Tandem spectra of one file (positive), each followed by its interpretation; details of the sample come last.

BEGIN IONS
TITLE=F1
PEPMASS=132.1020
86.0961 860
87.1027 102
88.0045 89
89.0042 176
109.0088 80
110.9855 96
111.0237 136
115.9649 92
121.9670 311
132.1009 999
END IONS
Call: Ion formula C6H14NO2+; adduct and structure open. A better scan would help confirm this. Observed at 12.0 min.

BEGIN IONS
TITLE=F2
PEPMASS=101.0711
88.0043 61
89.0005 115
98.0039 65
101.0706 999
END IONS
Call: Ion formula probably C4H9N2O+. A better scan would help confirm this. Observed at 11.9 min.

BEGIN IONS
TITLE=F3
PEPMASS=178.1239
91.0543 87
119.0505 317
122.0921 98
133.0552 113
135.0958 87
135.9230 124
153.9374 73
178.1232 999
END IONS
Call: Ion formula C11H16NO+; adduct and structure open. A better scan would help confirm this. Observed at 12.0 min.

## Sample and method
Instrument: maXis
Sample: run type: blank
Title: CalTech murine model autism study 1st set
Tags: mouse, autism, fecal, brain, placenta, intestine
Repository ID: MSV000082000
